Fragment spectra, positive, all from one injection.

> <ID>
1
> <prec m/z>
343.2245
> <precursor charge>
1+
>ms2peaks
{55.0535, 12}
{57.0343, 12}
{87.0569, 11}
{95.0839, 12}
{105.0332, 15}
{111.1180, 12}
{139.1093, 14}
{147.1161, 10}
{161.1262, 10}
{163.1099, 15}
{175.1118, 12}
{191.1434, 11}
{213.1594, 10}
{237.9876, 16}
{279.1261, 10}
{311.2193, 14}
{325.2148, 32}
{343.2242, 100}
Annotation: Ion formula probably C20H32NaO3+. Eluted at 36.6 min.

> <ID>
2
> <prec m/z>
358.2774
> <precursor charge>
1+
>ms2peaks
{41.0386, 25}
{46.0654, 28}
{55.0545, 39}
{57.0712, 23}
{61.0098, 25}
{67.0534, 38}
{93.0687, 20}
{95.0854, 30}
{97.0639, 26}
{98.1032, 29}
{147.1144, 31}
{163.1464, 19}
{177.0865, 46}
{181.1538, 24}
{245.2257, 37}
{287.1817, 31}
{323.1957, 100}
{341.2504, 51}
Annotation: Losses from the precursor: NH3 to 341.2504. By mass alone: 95.0854 C7H11+, 67.0534 C5H7+, 55.0545 C4H7+, 46.0654 C2H8N+, 41.0386 C3H5+. Eluted at 36.6 min.

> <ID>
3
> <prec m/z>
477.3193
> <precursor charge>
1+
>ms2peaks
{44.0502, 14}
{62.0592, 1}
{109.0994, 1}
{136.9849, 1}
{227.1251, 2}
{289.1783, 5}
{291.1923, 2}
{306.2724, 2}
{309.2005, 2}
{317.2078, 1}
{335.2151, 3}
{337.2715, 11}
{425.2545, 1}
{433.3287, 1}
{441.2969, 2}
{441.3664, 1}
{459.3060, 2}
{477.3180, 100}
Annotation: Ion formula probably C26H46NaO6+. Eluted at 38.8 min.

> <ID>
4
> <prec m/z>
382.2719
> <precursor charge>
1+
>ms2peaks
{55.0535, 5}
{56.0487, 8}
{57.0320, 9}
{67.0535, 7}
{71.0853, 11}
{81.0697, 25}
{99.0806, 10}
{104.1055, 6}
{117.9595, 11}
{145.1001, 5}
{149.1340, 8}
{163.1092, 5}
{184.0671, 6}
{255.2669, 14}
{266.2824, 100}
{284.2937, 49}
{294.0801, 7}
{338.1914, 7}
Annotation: Composition C18H41NO5P+; not identified further. Eluted at 38.3 min.

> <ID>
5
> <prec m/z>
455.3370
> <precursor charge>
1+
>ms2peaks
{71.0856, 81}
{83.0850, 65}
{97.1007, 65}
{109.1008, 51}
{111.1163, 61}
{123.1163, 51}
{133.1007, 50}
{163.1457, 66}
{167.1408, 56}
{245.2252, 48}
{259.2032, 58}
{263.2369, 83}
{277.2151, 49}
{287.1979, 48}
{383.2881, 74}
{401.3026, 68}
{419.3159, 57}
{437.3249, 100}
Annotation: Ion formula probably C26H47O6+. Eluted at 38.3 min.
Peaks:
- 71.0856 C5H11+
- 83.0850 C6H11+
- 97.1007 C7H13+
- 109.1008 C8H13+
- 111.1163 C8H15+
- 123.1163 C9H15+
- 133.1007 C10H13+
- 245.2252 C18H29+
- 263.2369 C18H31O+
- 277.2151 C18H29O2+
- 401.3026 C26H41O3+
- 419.3159 C26H43O4+
- 437.3249 C26H45O5+

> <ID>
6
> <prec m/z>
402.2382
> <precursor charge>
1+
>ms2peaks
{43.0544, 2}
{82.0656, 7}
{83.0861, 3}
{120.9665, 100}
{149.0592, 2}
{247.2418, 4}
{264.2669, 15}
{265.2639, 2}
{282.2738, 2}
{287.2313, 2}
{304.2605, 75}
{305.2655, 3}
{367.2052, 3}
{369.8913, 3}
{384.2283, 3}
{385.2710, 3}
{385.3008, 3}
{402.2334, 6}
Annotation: Composition C18H38NNaO5P+; not identified further. Much of the strong signal is not assigned to this ion. Eluted at 37.5 min.

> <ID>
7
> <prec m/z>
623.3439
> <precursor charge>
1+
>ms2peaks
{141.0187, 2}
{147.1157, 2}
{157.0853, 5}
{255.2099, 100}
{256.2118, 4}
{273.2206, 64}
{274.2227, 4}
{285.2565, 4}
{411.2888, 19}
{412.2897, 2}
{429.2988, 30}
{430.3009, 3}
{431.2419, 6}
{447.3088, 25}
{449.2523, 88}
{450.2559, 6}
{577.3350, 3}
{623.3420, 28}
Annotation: C33H51O11+; most likely C33H50O11 as [M+H]+. No structure assigned. Likely class: Steroids and steroid derivatives. Eluted at 36.7 min.
Candidates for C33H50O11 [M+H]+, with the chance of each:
- CC1C2C(CC3C4CCC5CC(OC6OC(C(=O)O)C(O)C(O)C6O)CCC5(C)C4CCC32C)OC12CCC(C(=O)O)CO2 (in silico) 0.12
- none of these 0.88
Peaks:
- 157.0853 C8H13O3+
- 255.2099 C19H27+
- 273.2206 C19H29O+
- 411.2888 C27H39O3+
- 429.2988 C27H41O4+
- 431.2419 C25H35O6+
- 447.3088 C27H43O5+
- 449.2523 C25H37O7+
- 623.3420 C33H51O11+ (precursor)

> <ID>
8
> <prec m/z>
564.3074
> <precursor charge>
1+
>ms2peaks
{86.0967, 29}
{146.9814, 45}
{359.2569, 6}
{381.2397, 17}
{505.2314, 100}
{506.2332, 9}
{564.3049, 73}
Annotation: Probably LPC 20:5, C28H48NO7P, as [M+Na]+. This scan alone may not settle the call. Eluted at 37.1 min.
Peaks:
- 86.0967 C5H12N+
- 146.9814 C2H5NaO4P+
- 359.2569 C23H35O3+
- 505.2314 C25H39NaO7P+
- 564.3049 C28H48NNaO7P+ (precursor)

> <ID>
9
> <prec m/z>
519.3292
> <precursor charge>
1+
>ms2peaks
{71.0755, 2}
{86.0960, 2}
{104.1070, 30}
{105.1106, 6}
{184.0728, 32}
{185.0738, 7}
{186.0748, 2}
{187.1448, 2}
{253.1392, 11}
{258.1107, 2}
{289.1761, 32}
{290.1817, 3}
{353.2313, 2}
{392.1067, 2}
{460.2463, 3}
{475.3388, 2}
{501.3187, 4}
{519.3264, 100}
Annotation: Losses from the precursor: H2O to 501.3187. By mass alone: 104.1070 C5H14NO+, 86.0960 C5H12N+. Possible markers: 104.1070 (choline). Eluted at 38.1 min.

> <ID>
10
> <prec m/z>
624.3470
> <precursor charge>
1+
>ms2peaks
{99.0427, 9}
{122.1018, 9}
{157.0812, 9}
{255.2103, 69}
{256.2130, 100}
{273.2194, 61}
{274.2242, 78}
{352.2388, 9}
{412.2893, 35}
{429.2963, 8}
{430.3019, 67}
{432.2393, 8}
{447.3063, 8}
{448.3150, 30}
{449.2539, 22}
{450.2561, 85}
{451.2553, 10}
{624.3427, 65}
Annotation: Ion formula probably C33H51O11+. What was isolated is the M+1 isotope of that ion. Eluted at 36.7 min.

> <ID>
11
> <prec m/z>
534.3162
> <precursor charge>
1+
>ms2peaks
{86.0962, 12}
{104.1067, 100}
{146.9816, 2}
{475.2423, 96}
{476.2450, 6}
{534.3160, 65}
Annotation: Tentatively the lipid LPC 16:0;O (C24H50NO8P, [M+Na]+). Eluted at 37.8 min.
Peaks:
- 86.0962 C5H12N+
- 104.1067 C5H14NO+
- 475.2423 C21H41NaO8P+
- 534.3160 C24H50NNaO8P+ (precursor)

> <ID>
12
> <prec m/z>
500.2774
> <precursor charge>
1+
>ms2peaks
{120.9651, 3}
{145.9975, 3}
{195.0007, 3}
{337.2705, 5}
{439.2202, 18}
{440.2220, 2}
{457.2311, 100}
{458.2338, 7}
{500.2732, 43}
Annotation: Tentatively the lipid LPE 18:2 (C23H44NO7P, [M+Na]+). Eluted at 38.9 min.
Peaks:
- 337.2705 C19H38NaO3+
- 439.2202 C21H37NaO6P+
- 457.2311 C21H39NaO7P+
- 500.2732 C23H44NNaO7P+ (precursor)

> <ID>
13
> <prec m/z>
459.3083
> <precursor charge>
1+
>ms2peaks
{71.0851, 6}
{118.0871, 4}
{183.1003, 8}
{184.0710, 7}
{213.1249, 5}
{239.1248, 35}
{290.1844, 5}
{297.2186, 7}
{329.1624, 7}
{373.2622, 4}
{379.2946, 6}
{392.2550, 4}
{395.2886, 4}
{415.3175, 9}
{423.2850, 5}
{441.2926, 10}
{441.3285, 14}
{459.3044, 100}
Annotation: Losses from the precursor: 2 H2O to 423.2850, CO2 to 415.3175. By mass alone: 71.0851 C5H11+. Eluted at 36.8 min.

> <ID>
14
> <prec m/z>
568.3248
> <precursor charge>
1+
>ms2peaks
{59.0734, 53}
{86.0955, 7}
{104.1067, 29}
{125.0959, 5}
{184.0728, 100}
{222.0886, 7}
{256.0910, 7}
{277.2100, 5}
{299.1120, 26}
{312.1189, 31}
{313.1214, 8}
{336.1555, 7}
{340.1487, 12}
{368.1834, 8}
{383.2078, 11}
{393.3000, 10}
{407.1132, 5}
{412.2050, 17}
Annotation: By mass alone: 125.0959 C8H13O+, 104.1067 C5H14NO+, 86.0955 C5H12N+. Possible markers: 104.1067 (choline). Eluted at 36.8 min.

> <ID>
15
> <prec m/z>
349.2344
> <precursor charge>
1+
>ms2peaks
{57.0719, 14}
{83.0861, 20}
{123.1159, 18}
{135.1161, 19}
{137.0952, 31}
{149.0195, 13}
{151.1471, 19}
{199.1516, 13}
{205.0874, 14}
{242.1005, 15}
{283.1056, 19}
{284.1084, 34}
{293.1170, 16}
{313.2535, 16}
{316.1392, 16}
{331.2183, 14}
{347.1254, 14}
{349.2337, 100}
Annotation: By mass alone: 151.1471 C11H19+, 135.1161 C10H15+, 123.1159 C9H15+, 83.0861 C6H11+. Eluted at 36.7 min.

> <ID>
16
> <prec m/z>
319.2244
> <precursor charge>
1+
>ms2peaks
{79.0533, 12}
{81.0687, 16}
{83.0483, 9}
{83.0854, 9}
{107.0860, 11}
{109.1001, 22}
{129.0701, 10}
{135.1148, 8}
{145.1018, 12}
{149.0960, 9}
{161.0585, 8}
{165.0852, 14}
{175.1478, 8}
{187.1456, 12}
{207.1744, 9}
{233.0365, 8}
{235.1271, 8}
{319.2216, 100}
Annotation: By mass alone: 109.1001 C8H13+, 107.0860 C8H11+, 83.0854 C6H11+, 79.0533 C6H7+. Eluted at 37.6 min.

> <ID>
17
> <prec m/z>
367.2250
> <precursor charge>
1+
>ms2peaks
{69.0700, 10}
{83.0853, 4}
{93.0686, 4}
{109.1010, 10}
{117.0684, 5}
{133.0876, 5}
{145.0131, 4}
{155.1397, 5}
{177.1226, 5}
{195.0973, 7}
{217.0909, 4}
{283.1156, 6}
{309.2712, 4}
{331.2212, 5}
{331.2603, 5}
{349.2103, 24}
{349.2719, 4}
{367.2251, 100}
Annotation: By mass alone: 145.0131 C5H5O5+, 109.1010 C8H13+, 83.0853 C6H11+, 69.0700 C5H9+. Eluted at 37.5 min.

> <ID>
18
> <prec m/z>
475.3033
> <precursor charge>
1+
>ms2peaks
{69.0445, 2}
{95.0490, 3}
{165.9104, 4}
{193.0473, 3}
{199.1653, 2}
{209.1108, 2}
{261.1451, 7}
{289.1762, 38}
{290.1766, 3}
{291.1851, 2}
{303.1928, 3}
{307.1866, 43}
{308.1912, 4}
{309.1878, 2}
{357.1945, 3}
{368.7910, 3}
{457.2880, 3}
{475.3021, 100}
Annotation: Ion formula probably C26H44NaO6+. Eluted at 36.7 min.
Peaks:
- 95.0490 C6H7O+
- 193.0473 C8H10NaO4+
- 261.1451 C14H22NaO3+
- 289.1762 C16H26NaO3+
- 303.1928 C17H28NaO3+
- 307.1866 C16H28NaO4+
- 475.3021 C26H44NaO6+ (precursor)

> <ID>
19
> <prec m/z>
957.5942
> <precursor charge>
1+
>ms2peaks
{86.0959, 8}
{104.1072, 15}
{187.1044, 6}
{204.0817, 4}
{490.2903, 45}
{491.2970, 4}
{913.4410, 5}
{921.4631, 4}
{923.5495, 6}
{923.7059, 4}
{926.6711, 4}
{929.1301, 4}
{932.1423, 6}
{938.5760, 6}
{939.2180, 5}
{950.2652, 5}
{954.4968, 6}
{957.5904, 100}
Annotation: Probably LPC 14:0, C22H46NO7P, as [2M+Na]+. This ion alone may not settle the call. Eluted at 37.0 min.
Peaks:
- 86.0959 C5H12N+
- 104.1072 C5H14NO+
- 187.1044 C6H16N2NaO3+
- 957.5904 C44H92N2NaO14P2+ (precursor)

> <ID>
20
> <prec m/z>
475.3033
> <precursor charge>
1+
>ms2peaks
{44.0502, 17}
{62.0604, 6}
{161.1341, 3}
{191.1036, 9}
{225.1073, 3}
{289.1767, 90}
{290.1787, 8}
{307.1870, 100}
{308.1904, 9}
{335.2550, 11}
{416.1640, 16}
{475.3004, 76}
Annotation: By mass alone: 62.0604 C2H8NO+, 44.0502 C2H6N+. Eluted at 37.5 min.

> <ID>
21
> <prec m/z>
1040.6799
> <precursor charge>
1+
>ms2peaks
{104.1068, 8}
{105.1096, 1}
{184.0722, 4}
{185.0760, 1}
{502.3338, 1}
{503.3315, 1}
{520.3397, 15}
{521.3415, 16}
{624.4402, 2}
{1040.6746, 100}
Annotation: Ion formula probably C52H101N2O14P2+. What was isolated is the M+1 isotope of that ion. Eluted at 39.0 min.

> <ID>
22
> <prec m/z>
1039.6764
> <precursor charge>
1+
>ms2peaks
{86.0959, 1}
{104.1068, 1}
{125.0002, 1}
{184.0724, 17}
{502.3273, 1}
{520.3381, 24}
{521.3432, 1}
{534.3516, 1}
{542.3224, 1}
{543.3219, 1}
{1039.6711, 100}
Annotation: Ion formula probably C52H101N2O14P2+. Eluted at 38.4 min.

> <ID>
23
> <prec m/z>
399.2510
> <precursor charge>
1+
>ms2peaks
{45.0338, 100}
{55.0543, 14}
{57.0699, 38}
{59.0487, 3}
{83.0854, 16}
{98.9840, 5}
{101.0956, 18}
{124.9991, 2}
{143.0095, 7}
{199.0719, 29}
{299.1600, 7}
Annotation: Likely Tri(butoxyethyl)phosphate, CCCCOCCOP(=O)(OCCOCCCC)OCCOCCCC (C18H39O7P, [M+H]+). Likely class: Organic phosphoric acids and derivatives. Eluted at 36.5 min.
Candidates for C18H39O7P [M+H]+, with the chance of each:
- Tri(butoxyethyl)phosphate, CCCCOCCOP(=O)(OCCOCCCC)OCCOCCCC 0.86
- tris[2-(2-methylpropoxy)ethyl] phosphate, CC(C)COCCOP(=O)(OCCOCC(C)C)OCCOCC(C)C 0.05
- none of these 0.09
Peaks:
- 45.0338 C2H5O+
- 55.0543 C4H7+
- 57.0699 C4H9+ (*CCCC)
- 83.0854 C6H11+
- 98.9840 H4O4P+
- 101.0956 C6H13O+ (*CCOCCCC)
- 143.0095 C2H8O5P+
- 199.0719 C6H16O5P+
- 299.1600 C12H28O6P+ (*OP(=O)(OCCOCCCC)OCCOCCCC)

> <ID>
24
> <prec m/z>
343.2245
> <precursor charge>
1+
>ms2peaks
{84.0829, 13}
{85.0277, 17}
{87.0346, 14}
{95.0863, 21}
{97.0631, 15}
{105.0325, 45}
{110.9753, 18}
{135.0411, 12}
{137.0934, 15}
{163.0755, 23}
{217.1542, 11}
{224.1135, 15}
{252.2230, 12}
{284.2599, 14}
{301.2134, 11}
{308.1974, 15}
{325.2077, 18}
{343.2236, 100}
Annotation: C20H32NaO3+; most likely C20H32O3 as [M+Na]+. No structure assigned. Eluted at 37.4 min.

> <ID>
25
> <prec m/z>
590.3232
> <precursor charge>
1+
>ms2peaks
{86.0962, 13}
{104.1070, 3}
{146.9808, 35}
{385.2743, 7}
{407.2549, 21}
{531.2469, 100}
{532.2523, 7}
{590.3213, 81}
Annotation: Tentatively the lipid LPC 22:6 (C30H50NO7P, [M+Na]+). Eluted at 38.6 min.
Peaks:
- 86.0962 C5H12N+
- 146.9808 C2H5NaO4P+
- 385.2743 C25H37O3+
- 531.2469 C27H41NaO7P+
- 590.3213 C30H50NNaO7P+ (precursor)

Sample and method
Species: Homo sapiens
Acquired on: 6545 Q-TOF LC/MS
Dataset: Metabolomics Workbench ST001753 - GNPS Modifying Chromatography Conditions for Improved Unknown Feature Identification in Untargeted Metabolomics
Tags: GNPS
